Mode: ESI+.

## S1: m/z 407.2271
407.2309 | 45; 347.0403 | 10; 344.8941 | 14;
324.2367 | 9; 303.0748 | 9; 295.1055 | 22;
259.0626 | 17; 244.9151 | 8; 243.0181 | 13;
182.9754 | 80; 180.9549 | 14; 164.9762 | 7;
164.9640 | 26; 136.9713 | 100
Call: Best ion formula, uncertain: C20H39O4S2+. This ion alone may not settle the call. Elutes at 4.0 min.

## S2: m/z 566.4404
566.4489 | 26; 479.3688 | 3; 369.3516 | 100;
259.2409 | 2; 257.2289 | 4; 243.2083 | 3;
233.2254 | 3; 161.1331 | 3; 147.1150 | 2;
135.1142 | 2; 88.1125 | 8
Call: Tentatively cholesteryl galactoside, CC(C)CCCC(C)C1CCC2C3CC=C4CC(OC5OC(CO)C(O)C(O)C5O)CCC4(C)C3CCC12C or a related isomer (C33H56O6, [M+NH4]+). Likely class: Steroids and steroid derivatives. Elutes at 4.1 min.
Assigned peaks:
- 369.3516 C27H45+
Candidates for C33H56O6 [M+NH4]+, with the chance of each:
- cholesteryl galactoside, CC(C)CCCC(C)C1CCC2C3CC=C4CC(OC5OC(CO)C(O)C(O)C5O)CCC4(C)C3CCC12C 0.65
- not listed 0.35

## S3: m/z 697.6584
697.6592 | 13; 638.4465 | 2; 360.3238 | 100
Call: Best ion formula, uncertain: C44H86N2NaO2+. Elutes at 4.5 min.

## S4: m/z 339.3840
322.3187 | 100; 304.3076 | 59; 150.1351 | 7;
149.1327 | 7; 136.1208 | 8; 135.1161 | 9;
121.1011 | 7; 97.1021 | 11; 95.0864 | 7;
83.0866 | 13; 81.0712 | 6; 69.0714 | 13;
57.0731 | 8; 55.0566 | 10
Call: By mass alone: 121.1011 C9H13+, 97.1021 C7H13+, 95.0864 C7H11+, 83.0866 C6H11+. Elutes at 4.5 min.

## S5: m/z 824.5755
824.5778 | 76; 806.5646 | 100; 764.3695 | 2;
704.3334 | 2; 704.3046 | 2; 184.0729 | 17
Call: Best ion formula, uncertain: C46H83NO9P+. Elutes at 4.8 min.
Assigned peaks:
- 184.0729 C5H15NO4P+
- 806.5646 C46H81NO8P+ loss of H2O
- 824.5778 precursor

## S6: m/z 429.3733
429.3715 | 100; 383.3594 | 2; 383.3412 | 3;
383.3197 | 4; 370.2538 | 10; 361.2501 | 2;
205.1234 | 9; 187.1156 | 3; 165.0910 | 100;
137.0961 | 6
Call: Best ion formula, uncertain: C29H49O2+. A better scan would help confirm this. Elutes at 5.3 min.
Assigned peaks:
- 137.0961 C9H13O+
- 165.0910 C10H13O2+
- 205.1234 C13H17O2+
- 429.3715 precursor

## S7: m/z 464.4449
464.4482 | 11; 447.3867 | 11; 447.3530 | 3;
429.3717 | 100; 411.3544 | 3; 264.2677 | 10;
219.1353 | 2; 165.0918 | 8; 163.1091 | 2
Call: Composition C30H58NO2+; not identified further. A better scan would help confirm this. Some main peaks are unassigned, so the spectrum may be mixed. Elutes at 5.5 min.

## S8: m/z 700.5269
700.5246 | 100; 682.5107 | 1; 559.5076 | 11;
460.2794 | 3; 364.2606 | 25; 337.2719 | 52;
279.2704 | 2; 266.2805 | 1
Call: A weak lead: PE O-34:3, C39H74NO7P, [M+H]+. Elutes at 6.8 min.
Assigned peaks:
- 337.2719 C21H37O3+
- 364.2606 C18H39NO4P+
- 460.2794 C23H43NO6P+
- 559.5076 C37H67O3+
- 700.5246 precursor

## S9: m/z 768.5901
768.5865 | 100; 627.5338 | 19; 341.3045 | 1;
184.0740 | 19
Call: Probably PC O-36:4, C44H82NO7P, as [M+H]+. Elutes at 6.9 min.
Assigned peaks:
- 184.0740 C5H15NO4P+
- 341.3045 C21H41O3+
- 627.5338 C41H71O4+
- 768.5865 precursor

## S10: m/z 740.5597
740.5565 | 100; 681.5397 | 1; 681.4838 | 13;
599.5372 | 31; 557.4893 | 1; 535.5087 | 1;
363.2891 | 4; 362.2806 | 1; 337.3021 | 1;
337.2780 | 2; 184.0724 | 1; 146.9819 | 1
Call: Best ion formula, uncertain: C42H79NO7P+. Likely class: Glycerophospholipids. Elutes at 7.1 min.
Assigned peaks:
- 363.2891 C23H39O3+
- 535.5087 C35H67O3+
- 599.5372 C40H71O3+
- 681.4838 C39H70O7P+ loss of C3H9N
- 740.5565 precursor

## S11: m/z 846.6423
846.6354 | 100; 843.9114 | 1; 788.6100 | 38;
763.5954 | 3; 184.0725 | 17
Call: C50H89NO7P+; most likely C50H88NO7P as [M+H]+. No structure assigned. Elutes at 7.3 min.
Assigned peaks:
- 184.0725 C5H15NO4P+
- 763.5954 C46H84O6P+ loss of C4H5NO
- 788.6100 C48H85O6P+•
- 846.6354 precursor

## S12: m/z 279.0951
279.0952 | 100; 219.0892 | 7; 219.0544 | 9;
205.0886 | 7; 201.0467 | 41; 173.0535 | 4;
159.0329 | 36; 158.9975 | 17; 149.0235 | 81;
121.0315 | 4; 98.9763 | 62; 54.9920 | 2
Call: Composition C18H16OP+; not identified further. Some main peaks are unassigned, so the spectrum may be mixed. Elutes at 7.4 min.

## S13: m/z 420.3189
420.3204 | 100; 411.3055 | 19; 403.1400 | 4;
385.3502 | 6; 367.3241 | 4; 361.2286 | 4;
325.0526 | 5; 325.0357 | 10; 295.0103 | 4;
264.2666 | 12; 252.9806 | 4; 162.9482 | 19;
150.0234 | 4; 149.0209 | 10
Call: Unassigned. Elutes at 8.1 min.

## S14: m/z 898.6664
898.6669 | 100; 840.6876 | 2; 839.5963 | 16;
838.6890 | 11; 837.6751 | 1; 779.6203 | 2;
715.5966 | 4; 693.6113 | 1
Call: C52H94NNaO7P+; most likely C52H94NO7P as [M+Na]+. No structure assigned. Likely class: Glycerophospholipids. Elutes at 8.5 min.
Assigned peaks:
- 839.5963 C49H85NaO7P+ loss of C3H9N
- 898.6669 precursor

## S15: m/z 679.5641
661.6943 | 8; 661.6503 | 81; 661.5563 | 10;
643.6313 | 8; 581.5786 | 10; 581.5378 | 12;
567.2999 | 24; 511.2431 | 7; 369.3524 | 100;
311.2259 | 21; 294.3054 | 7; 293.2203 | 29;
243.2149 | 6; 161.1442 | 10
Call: Best ion formula, uncertain: C45H75O4+. This ion alone may not settle the call. Elutes at 8.9 min.

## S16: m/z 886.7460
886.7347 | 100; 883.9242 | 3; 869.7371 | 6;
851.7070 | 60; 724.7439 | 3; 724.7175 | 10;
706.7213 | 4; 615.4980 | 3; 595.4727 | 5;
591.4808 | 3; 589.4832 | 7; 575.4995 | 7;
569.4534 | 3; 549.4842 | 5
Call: Best ion formula, uncertain: C55H100NO7+. Elutes at 8.9 min.
Assigned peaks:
- 549.4842 C35H65O4+
- 569.4534 C37H61O4+
- 589.4832 C37H65O5+
- 615.4980 C39H67O5+
- 706.7213 C50H92N+
- 724.7175 C46H94NO4+
- 851.7070 C55H95O6+ loss of H2O + NH3

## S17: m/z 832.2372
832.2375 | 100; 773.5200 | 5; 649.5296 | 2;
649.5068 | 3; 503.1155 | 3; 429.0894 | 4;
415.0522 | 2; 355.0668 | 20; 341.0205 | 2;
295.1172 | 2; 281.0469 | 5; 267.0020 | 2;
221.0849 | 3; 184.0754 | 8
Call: Reads as siloxane background ion. Elutes at 9.1 min.

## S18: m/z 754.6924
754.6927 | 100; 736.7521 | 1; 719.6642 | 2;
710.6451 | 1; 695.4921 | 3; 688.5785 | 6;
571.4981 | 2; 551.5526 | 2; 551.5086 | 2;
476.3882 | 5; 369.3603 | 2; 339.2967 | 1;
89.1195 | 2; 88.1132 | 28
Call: Best ion formula, uncertain: C46H92NO6+. Elutes at 9.2 min.

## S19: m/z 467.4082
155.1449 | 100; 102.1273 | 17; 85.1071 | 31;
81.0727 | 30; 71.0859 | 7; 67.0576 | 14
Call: By mass alone: 102.1273 C6H16N+, 71.0859 C5H11+. Elutes at 9.5 min.

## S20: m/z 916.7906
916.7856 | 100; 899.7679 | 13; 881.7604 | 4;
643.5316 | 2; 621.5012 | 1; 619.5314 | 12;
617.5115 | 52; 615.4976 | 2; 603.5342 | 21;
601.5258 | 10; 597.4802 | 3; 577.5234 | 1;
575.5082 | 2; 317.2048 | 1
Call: Precursor loses NH3 to 899.7679. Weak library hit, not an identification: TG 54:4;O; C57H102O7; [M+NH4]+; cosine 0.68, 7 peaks. Elutes at 9.6 min.

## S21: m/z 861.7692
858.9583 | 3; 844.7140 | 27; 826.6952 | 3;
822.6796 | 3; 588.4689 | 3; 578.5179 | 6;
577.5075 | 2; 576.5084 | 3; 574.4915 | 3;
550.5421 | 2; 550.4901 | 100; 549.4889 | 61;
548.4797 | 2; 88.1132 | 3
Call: Best ion formula, uncertain: C54H102NO6+. The selected precursor is its M+1 isotope peak. Elutes at 9.7 min.

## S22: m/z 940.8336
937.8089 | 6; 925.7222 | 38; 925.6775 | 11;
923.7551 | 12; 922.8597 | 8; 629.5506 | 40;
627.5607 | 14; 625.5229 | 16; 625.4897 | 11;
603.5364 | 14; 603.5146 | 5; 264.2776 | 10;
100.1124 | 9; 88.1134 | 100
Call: Best ion formula, uncertain: C60H110NO6+. Elutes at 10.1 min.

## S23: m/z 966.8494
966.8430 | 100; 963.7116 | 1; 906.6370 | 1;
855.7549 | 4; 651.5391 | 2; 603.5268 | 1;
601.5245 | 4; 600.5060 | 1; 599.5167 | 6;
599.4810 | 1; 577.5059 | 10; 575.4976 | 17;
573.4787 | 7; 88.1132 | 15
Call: Best ion formula, uncertain: C62H112NO6+. Likely class: Glycerolipids. Elutes at 10.1 min.
Assigned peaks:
- 573.4787 C36H63NO4+•
- 577.5059 C36H67NO4+•
- 651.5391 C43H71O4+
- 855.7549 C59H99O3+
- 966.8430 precursor

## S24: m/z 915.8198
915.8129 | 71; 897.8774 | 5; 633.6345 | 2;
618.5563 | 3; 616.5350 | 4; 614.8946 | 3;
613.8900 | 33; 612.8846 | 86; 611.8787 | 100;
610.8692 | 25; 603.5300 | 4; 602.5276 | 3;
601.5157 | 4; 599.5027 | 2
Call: Best ion formula, uncertain: C58H108NO6+. The selected precursor is its M+1 isotope peak. Elutes at 10.5 min.

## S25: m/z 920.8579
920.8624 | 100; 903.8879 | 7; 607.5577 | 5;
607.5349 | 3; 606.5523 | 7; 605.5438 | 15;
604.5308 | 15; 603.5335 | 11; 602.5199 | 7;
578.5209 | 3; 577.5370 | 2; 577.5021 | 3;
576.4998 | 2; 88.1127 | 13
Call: Best ion formula, uncertain: C58H114NO6+. A better scan would help confirm this. Elutes at 10.6 min.

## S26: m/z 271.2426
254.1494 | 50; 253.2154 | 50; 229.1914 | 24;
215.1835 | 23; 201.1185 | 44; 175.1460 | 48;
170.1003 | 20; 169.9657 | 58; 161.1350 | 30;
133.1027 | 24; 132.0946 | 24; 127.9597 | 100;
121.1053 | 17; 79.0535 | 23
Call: Unknown. Elutes at 10.7 min.

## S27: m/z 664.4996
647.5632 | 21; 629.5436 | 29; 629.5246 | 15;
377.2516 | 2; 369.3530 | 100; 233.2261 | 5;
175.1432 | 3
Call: Best ion formula, uncertain: C39H70NO5S+. Elutes at 10.8 min.
Assigned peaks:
- 233.2261 C17H29+

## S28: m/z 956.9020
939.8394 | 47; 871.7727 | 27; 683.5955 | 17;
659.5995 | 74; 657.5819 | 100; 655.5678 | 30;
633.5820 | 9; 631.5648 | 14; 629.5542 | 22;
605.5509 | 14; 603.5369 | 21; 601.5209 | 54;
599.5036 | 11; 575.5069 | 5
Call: Best ion formula, uncertain: C62H118NO5+. Elutes at 10.9 min.
Assigned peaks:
- 575.5069 C37H67O4+
- 601.5209 C39H69O4+
- 603.5369 C39H71O4+
- 605.5509 C39H73O4+
- 629.5542 C41H73O4+
- 631.5648 C41H75O4+
- 633.5820 C41H77O4+
- 657.5819 C43H77O4+
- 659.5995 C43H79O4+

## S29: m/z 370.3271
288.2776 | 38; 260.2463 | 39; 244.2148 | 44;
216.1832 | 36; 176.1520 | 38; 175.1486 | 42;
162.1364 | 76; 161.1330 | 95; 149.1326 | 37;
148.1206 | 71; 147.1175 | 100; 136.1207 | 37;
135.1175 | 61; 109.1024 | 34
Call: By mass alone: 161.1330 C12H17+, 149.1326 C11H17+, 147.1175 C11H15+, 135.1175 C10H15+, 109.1024 C8H13+. Elutes at 10.9 min.

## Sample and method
Organism: Homo sapiens
Material: plasma
Dataset: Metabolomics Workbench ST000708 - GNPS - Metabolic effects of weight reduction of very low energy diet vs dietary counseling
